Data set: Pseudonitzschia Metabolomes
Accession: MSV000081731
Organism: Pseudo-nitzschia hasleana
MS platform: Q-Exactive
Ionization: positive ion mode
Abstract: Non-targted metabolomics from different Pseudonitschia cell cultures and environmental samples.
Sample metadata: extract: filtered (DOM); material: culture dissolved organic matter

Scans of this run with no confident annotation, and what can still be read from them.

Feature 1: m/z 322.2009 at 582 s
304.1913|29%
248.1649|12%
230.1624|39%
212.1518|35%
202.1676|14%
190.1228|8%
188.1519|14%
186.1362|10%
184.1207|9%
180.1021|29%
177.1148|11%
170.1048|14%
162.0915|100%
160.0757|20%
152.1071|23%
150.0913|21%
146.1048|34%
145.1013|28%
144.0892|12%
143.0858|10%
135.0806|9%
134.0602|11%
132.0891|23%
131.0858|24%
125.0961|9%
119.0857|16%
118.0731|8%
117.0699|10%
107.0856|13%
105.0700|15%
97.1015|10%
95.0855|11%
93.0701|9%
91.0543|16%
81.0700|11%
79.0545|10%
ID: Ion formula probably C18H28NO4+. Estimated probability 0.61.
Annotated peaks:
- m/z 304.1913 C18H26NO3+ (H2O lost)
- m/z 248.1649 C15H22NO2+ (C3H6O2 lost)
- m/z 190.1228 C12H16NO+ (C6H12O3 lost)
- m/z 180.1021 C10H14NO2+ (C8H14O2 lost)
- m/z 162.0915 C10H12NO+ (C8H16O3 lost)
- m/z 160.0757 C10H10NO+ (C8H18O3 lost)
- m/z 152.1071 C9H14NO+ (C9H14O3 lost)
- m/z 150.0913 C9H12NO+ (C9H16O3 lost)
- m/z 145.1013 C11H13+ (C7H15NO4 lost)
- m/z 143.0858 C11H11+ (C7H17NO4 lost)
- m/z 135.0806 C9H11O+ (C9H17NO3 lost)
- m/z 134.0602 C8H8NO+ (C10H20O3 lost)
- m/z 131.0858 C10H11+ (C8H17NO4 lost)
- m/z 125.0961 C8H13O+ (C10H15NO3 lost)
- m/z 119.0857 C9H11+
- m/z 117.0699 C9H9+
- m/z 107.0856 C8H11+
- m/z 105.0700 C8H9+
- m/z 97.1015 C7H13+
- m/z 95.0855 C7H11+
- m/z 93.0701 C7H9+
- m/z 91.0543 C7H7+
- m/z 81.0700 C6H9+
- m/z 79.0545 C6H7+

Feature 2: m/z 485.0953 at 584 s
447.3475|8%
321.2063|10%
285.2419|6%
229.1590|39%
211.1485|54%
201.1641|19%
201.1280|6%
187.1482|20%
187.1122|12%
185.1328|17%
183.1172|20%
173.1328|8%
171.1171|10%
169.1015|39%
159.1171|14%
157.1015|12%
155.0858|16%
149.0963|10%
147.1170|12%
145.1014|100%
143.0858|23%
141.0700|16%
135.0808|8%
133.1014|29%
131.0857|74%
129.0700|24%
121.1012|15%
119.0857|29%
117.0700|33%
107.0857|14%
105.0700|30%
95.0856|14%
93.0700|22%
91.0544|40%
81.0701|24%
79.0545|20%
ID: By mass alone: 173.1328 C13H17+, 171.1171 C13H15+, 169.1015 C13H13+, 159.1171 C12H15+, 157.1015 C12H13+, 155.0858 C12H11+, 149.0963 C10H13O+, 147.1170 C11H15+, 145.1014 C11H13+, 143.0858 C11H11+, 141.0700 C11H9+, 135.0808 C9H11O+, 133.1014 C10H13+, 131.0857 C10H11+, 129.0700 C10H9+, 121.1012 C9H13+, 119.0857 C9H11+, 117.0700 C9H9+, 107.0857 C8H11+, 105.0700 C8H9+, 95.0856 C7H11+, 93.0700 C7H9+, 91.0544 C7H7+, 81.0701 C6H9+, 79.0545 C6H7+. Often a marker: 91.0544 (benzyl or tropylium); isomers are possible. Ranked ion formulas (unconfirmed): C17H25O14S+, score 0.32.

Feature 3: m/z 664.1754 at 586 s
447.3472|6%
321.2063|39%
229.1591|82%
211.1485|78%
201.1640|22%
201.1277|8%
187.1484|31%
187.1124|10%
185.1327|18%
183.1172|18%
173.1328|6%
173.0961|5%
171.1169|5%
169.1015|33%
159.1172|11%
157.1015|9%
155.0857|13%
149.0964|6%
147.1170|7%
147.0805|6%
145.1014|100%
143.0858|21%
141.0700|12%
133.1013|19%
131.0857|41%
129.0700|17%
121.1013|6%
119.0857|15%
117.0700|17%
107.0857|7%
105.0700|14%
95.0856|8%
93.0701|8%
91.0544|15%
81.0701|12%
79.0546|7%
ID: By mass alone: 173.1328 C13H17+, 171.1169 C13H15+, 169.1015 C13H13+, 159.1172 C12H15+, 157.1015 C12H13+, 155.0857 C12H11+, 149.0964 C10H13O+, 147.1170 C11H15+, 145.1014 C11H13+, 143.0858 C11H11+, 141.0700 C11H9+, 133.1013 C10H13+, 131.0857 C10H11+, 129.0700 C10H9+, 121.1013 C9H13+, 119.0857 C9H11+, 117.0700 C9H9+, 107.0857 C8H11+, 105.0700 C8H9+, 95.0856 C7H11+, 93.0701 C7H9+, 91.0544 C7H7+, 81.0701 C6H9+, 79.0546 C6H7+. Ranked ion formulas (unconfirmed): C23H38NO19S+, score 0.11; C25H35N3O16P+, score 0.09.

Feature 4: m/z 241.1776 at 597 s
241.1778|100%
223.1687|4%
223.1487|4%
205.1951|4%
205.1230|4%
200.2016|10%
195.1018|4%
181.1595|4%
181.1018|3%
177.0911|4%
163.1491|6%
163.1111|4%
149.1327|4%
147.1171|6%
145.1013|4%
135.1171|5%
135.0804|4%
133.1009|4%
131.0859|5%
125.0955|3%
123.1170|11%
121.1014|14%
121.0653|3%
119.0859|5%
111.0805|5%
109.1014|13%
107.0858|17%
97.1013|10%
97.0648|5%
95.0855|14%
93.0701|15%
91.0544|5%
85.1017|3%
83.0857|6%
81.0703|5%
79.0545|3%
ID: Likely formula C12H26O3 ([M+Na]+, ion C12H26NaO3+). Estimated probability 0.78.
Annotated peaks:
- m/z 241.1778 C12H26NaO3+ (precursor)
- m/z 181.1595 C12H21O+ (H5NaO2 lost)
- m/z 163.1491 C12H19+ (H7NaO3 lost)
- m/z 149.1327 C11H17+ (CH9NaO3 lost)
- m/z 135.1171 C10H15+ (C2H11NaO3 lost)
- m/z 125.0955 C8H13O+ (C4H13NaO2 lost)
- m/z 123.1170 C9H15+ (C3H11NaO3 lost)
- m/z 121.1014 C9H13+ (C3H13NaO3 lost)
- m/z 111.0805 C7H11O+ (C5H15NaO2 lost)
- m/z 109.1014 C8H13+ (C4H13NaO3 lost)
- m/z 107.0858 C8H11+ (C4H15NaO3 lost)
- m/z 97.1013 C7H13+ (C5H13NaO3 lost)
- m/z 97.0648 C6H9O+ (C6H17NaO2 lost)
- m/z 95.0855 C7H11+ (C5H15NaO3 lost)
- m/z 93.0701 C7H9+ (C5H17NaO3 lost)
- m/z 85.1017 C6H13+ (C6H13NaO3 lost)
- m/z 83.0857 C6H11+ (C6H15NaO3 lost)
- m/z 81.0703 C6H9+ (C6H17NaO3 lost)
- m/z 79.0545 C6H7+ (C6H19NaO3 lost)
Structure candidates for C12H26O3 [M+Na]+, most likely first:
- 8,8-Dimethoxy-2,6-dimethyl-2-octanol, COC(CC(C)CCCC(C)(C)O)OC 49%
- CCCCOC(OCC(C)C)C(C)(C)O 3%
- not listed 48%

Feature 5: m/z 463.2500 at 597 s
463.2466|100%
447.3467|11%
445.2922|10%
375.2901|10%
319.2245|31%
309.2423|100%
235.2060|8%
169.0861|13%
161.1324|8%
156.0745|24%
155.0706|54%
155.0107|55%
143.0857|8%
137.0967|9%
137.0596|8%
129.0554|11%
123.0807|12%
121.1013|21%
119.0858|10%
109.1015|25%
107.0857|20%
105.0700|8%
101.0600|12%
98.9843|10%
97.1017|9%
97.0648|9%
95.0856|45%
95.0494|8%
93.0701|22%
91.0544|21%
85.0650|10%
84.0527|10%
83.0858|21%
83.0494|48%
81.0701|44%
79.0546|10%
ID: By mass alone: 161.1324 C12H17+, 155.0706 C8H11O3+, 143.0857 C11H11+, 137.0967 C9H13O+, 129.0554 C6H9O3+, 123.0807 C8H11O+, 121.1013 C9H13+, 119.0858 C9H11+, 109.1015 C8H13+, 107.0857 C8H11+, 105.0700 C8H9+, 101.0600 C5H9O2+, 97.1017 C7H13+, 97.0648 C6H9O+, 95.0856 C7H11+, 95.0494 C6H7O+, 93.0701 C7H9+, 91.0544 C7H7+, 85.0650 C5H9O+, 83.0858 C6H11+, 83.0494 C5H7O+, 81.0701 C6H9+, 79.0546 C6H7+. Often a marker: 91.0544 (benzyl or tropylium); isomers are possible.

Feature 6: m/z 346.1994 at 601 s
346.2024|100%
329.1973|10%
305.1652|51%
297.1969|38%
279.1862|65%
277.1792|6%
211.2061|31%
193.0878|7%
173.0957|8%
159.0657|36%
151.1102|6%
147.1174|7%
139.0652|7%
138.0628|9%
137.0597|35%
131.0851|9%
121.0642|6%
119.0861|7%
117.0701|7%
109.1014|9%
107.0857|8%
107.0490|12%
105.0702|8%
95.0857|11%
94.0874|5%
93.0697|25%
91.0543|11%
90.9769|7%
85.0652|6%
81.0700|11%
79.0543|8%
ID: By mass alone: 159.0657 C7H11O4+, 147.1174 C11H15+, 131.0851 C10H11+, 119.0861 C9H11+, 117.0701 C9H9+, 109.1014 C8H13+, 107.0857 C8H11+, 107.0490 C7H7O+, 105.0702 C8H9+, 95.0857 C7H11+, 93.0697 C7H9+, 91.0543 C7H7+, 85.0652 C5H9O+, 81.0700 C6H9+, 79.0543 C6H7+. Often a marker: 91.0543 (benzyl or tropylium); isomers are possible.

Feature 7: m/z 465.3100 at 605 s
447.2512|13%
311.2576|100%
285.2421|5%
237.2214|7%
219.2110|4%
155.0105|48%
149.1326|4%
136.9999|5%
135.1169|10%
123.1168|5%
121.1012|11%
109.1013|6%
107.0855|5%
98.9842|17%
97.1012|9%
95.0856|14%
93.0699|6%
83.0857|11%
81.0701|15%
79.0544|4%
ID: By mass alone: 135.1169 C10H15+, 121.1012 C9H13+, 109.1013 C8H13+, 97.1012 C7H13+, 95.0856 C7H11+, 93.0699 C7H9+, 83.0857 C6H11+, 81.0701 C6H9+.

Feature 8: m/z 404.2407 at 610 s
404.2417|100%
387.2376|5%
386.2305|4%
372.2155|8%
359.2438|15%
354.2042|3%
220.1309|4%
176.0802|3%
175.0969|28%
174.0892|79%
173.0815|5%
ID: Ion formula probably C21H35NNaO5+. This ion alone may not settle the call. Estimated probability 0.74.
Annotated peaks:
- m/z 404.2417 C21H35NNaO5+ (precursor)
- m/z 386.2305 C21H33NNaO4+ (H2O lost)
- m/z 372.2155 C20H31NNaO4+ (CH4O lost)
- m/z 359.2438 C20H34NNaO3+•
- m/z 220.1309 C11H19NNaO2+ (C10H16O3 lost)
- m/z 175.0969 C8H15O4+
- m/z 174.0892 C9H13NNaO+
- m/z 173.0815 C8H13O4+

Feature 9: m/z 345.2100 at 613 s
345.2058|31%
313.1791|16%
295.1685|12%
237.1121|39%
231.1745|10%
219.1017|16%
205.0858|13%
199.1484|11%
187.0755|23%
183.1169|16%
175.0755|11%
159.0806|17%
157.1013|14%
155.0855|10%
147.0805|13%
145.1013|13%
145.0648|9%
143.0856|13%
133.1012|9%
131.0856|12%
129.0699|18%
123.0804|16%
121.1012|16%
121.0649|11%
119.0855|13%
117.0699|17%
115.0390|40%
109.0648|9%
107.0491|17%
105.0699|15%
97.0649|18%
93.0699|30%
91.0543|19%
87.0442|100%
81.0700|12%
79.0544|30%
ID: By mass alone: 157.1013 C12H13+, 155.0855 C12H11+, 145.1013 C11H13+, 143.0856 C11H11+, 133.1012 C10H13+, 131.0856 C10H11+, 129.0699 C10H9+, 123.0804 C8H11O+, 121.1012 C9H13+, 121.0649 C8H9O+, 119.0855 C9H11+, 117.0699 C9H9+, 115.0390 C5H7O3+, 109.0648 C7H9O+, 107.0491 C7H7O+, 105.0699 C8H9+, 97.0649 C6H9O+, 93.0699 C7H9+, 91.0543 C7H7+, 87.0442 C4H7O2+, 81.0700 C6H9+, 79.0544 C6H7+. Often a marker: 91.0543 (benzyl or tropylium); isomers are possible.

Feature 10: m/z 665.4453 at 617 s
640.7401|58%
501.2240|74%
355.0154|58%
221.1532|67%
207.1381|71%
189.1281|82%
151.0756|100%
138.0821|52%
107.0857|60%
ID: Tentatively CCCCCCCCCCOCCOCCOCCOCCOCCOCCOCCOCCOCCOCCOCCO or a related isomer (C32H66O12, [M+Na]+). This ion alone may not settle the call. Estimated probability 0.53.
Annotated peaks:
- m/z 221.1532 C14H21O2+
- m/z 207.1381 C13H19O2+
- m/z 189.1281 C13H17O+
- m/z 151.0756 C9H11O2+
- m/z 107.0857 C8H11+

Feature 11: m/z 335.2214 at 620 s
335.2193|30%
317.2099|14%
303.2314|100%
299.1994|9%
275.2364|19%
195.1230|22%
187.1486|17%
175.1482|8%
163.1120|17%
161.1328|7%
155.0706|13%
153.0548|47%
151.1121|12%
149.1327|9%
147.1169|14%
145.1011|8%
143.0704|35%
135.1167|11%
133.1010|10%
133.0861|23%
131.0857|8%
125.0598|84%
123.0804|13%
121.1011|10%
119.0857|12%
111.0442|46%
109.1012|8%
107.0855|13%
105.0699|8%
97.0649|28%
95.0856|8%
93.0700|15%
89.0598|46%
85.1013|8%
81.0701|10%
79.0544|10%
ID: Composition C20H31O4+; not identified further. Estimated probability 0.99.
Annotated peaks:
- m/z 335.2193 C20H31O4+ (precursor)
- m/z 187.1486 C14H19+ (C6H12O4 lost)
- m/z 175.1482 C13H19+ (C7H12O4 lost)
- m/z 163.1120 C11H15O+ (C9H16O3 lost)
- m/z 161.1328 C12H17+ (C8H14O4 lost)
- m/z 155.0706 C8H11O3+ (C12H20O lost)
- m/z 153.0548 C8H9O3+ (C12H22O lost)
- m/z 151.1121 C10H15O+ (C10H16O3 lost)
- m/z 149.1327 C11H17+ (C9H14O4 lost)
- m/z 147.1169 C11H15+ (C9H16O4 lost)
- m/z 145.1011 C11H13+ (C9H18O4 lost)
- m/z 143.0704 C7H11O3+ (C13H20O lost)
- m/z 135.1167 C10H15+
- m/z 133.1010 C10H13+
- m/z 131.0857 C10H11+
- m/z 125.0598 C7H9O2+
- m/z 123.0804 C8H11O+
- m/z 121.1011 C9H13+
- m/z 119.0857 C9H11+
- m/z 111.0442 C6H7O2+
- m/z 109.1012 C8H13+
- m/z 107.0855 C8H11+
- m/z 105.0699 C8H9+
- m/z 97.0649 C6H9O+
- m/z 95.0856 C7H11+
- m/z 93.0700 C7H9+
- m/z 85.1013 C6H13+
- m/z 81.0701 C6H9+
- m/z 79.0544 C6H7+

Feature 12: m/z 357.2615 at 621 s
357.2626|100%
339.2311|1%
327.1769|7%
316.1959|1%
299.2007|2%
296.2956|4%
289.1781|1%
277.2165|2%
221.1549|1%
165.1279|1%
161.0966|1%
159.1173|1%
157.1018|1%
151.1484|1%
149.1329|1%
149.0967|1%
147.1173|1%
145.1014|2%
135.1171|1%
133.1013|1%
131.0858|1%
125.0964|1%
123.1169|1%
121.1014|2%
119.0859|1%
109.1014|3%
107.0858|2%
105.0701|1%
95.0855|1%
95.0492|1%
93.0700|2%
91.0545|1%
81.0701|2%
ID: Likely formula C18H38O5 ([M+Na]+, ion C18H38NaO5+). This ion alone may not settle the call. Estimated probability 0.90.
Annotated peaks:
- m/z 357.2626 C18H38NaO5+ (precursor)
- m/z 165.1279 C11H17O+ (C7H21NaO4 lost)
- m/z 159.1173 C12H15+ (C6H23NaO5 lost)
- m/z 151.1484 C11H19+
- m/z 149.1329 C11H17+
- m/z 149.0967 C10H13O+
- m/z 147.1173 C11H15+
- m/z 145.1014 C11H13+
- m/z 135.1171 C10H15+
- m/z 133.1013 C10H13+
- m/z 131.0858 C10H11+
- m/z 125.0964 C8H13O+
- m/z 123.1169 C9H15+
- m/z 121.1014 C9H13+
- m/z 119.0859 C9H11+
- m/z 109.1014 C8H13+
- m/z 107.0858 C8H11+
- m/z 105.0701 C8H9+
- m/z 95.0855 C7H11+
- m/z 95.0492 C6H7O+
- m/z 93.0700 C7H9+
- m/z 91.0545 C7H7+
- m/z 81.0701 C6H9+

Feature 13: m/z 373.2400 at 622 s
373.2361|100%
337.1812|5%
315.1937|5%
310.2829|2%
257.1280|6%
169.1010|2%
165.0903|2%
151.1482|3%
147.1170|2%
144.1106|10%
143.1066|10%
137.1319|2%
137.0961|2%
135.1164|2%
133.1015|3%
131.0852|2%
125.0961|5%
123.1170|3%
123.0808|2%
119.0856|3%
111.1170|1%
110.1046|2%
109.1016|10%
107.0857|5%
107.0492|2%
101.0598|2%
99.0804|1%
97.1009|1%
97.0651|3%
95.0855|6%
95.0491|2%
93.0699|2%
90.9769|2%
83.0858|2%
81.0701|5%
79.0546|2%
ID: By mass alone: 169.1010 C13H13+, 151.1482 C11H19+, 147.1170 C11H15+, 143.1066 C8H15O2+, 137.0961 C9H13O+, 135.1164 C10H15+, 133.1015 C10H13+, 131.0852 C10H11+, 125.0961 C8H13O+, 123.1170 C9H15+, 123.0808 C8H11O+, 119.0856 C9H11+, 111.1170 C8H15+, 109.1016 C8H13+, 107.0857 C8H11+, 107.0492 C7H7O+, 101.0598 C5H9O2+, 99.0804 C6H11O+, 97.1009 C7H13+, 97.0651 C6H9O+, 95.0855 C7H11+, 95.0491 C6H7O+, 93.0699 C7H9+, 83.0858 C6H11+, 81.0701 C6H9+, 79.0546 C6H7+.

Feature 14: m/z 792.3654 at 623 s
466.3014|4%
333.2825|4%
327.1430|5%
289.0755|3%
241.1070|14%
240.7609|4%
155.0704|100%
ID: Likely formula C36H54O18 ([M+NH4]+, ion C36H58NO18+). Estimated probability 0.74.
Annotated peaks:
- m/z 466.3014 C22H44NO9+
- m/z 327.1430 C16H23O7+
- m/z 241.1070 C12H17O5+
- m/z 155.0704 C8H11O3+
Structure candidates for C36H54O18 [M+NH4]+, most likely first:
- CC1CC(=O)OC(C)CC(=O)OC(C)CC(=O)OC(C)CC(=O)OC(C)CC(=O)OC(C)CC(=O)OC(C)CC(=O)OC(C)CC(=O)OC(C)CC(=O)O1 (in silico) 19%
- not listed 81%

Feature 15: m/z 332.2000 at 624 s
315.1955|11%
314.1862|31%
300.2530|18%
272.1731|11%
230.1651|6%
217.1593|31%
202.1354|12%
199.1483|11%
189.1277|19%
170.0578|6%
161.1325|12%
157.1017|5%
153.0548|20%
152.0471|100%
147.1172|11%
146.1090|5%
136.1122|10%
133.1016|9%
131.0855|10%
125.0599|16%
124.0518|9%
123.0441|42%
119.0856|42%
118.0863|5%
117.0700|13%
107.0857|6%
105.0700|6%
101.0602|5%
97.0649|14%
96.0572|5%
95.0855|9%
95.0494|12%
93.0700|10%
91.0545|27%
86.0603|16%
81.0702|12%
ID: By mass alone: 161.1325 C12H17+, 147.1172 C11H15+, 136.1122 C9H14N+, 133.1016 C10H13+, 131.0855 C10H11+, 125.0599 C7H9O2+, 123.0441 C7H7O2+, 119.0856 C9H11+, 118.0863 C5H12NO2+, 117.0700 C9H9+, 107.0857 C8H11+, 105.0700 C8H9+, 101.0602 C5H9O2+, 97.0649 C6H9O+, 95.0855 C7H11+, 95.0494 C6H7O+, 93.0700 C7H9+, 91.0545 C7H7+, 86.0603 C4H8NO+, 81.0702 C6H9+. Often a marker: 91.0545 (benzyl or tropylium); isomers are possible. Ranked ion formulas (unconfirmed): C15H30N3O3S+, score 0.12.

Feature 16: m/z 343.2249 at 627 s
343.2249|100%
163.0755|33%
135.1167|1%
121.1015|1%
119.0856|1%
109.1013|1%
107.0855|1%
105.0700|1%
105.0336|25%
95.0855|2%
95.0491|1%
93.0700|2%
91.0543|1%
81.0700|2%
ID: By mass alone: 95.0855 C7H11+, 81.0700 C6H9+. Ranked ion formulas (unconfirmed): C20H32NaO3+, score 0.23. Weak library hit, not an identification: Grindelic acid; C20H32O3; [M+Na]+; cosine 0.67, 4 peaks.
